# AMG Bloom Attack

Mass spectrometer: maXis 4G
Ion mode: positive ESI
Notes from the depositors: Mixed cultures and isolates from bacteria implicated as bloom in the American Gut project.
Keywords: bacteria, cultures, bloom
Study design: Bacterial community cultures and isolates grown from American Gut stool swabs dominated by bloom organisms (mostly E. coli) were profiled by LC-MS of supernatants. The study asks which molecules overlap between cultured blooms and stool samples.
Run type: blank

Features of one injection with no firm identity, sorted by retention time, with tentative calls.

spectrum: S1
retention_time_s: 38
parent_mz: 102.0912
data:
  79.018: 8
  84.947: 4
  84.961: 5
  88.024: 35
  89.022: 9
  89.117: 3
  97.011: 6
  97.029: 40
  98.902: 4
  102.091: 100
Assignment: Tentative composition C5H12NO+. This scan alone may not settle the call.

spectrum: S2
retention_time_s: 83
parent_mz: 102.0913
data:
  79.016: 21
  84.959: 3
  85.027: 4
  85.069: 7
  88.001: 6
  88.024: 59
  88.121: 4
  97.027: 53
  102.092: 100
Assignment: Tentative composition C5H12NO+. This scan alone may not settle the call. Some main peaks are unassigned, so the spectrum may be mixed.

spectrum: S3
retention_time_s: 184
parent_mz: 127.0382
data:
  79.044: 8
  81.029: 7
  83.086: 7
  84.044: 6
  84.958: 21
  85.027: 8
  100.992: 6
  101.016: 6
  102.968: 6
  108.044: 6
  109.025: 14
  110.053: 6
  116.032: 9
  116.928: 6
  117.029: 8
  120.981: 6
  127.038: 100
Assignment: The ion is C6H7O3+. This scan alone may not settle the call.

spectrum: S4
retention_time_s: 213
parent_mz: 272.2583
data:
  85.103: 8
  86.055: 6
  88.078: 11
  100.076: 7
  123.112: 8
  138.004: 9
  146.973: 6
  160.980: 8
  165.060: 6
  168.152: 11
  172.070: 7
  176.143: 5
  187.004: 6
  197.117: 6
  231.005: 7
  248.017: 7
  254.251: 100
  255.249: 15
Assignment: Tentative composition C16H34NO2+.

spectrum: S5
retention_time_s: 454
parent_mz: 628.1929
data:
  223.063: 54
  224.064: 29
  225.042: 69
  226.043: 18
  265.021: 17
  267.002: 17
  285.004: 38
  297.086: 14
  298.073: 15
  299.061: 55  # C9H15O11+
  355.070: 80  # C8H19O15+
  356.069: 30  # C7H18NO15+
  357.064: 17  # C11H17O13+
  359.024: 13  # C13H11O12+
  371.103: 100
  373.086: 21
  429.093: 17
  445.125: 17  # C26H21O7+
Assignment: Tentative composition C27H34NO16+. Confidence 0.72.

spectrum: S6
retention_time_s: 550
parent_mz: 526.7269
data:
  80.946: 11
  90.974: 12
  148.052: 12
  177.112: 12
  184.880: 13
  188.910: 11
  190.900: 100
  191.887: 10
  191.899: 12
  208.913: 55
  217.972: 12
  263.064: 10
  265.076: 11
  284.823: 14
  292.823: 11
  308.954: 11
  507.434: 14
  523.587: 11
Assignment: Likely inorganic or metal-containing ion. This scan alone may not settle the call. Confidence 0.78.

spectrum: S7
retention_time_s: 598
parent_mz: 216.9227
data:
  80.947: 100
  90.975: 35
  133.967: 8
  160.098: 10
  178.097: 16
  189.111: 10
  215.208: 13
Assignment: Reads as salt cluster ion (C2O2ClF3Na3+). This scan alone may not settle the call. Confidence 0.95.

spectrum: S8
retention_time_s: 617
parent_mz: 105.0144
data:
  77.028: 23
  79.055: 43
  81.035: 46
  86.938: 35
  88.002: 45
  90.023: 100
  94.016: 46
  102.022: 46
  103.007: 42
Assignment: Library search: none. Formula: undetermined.
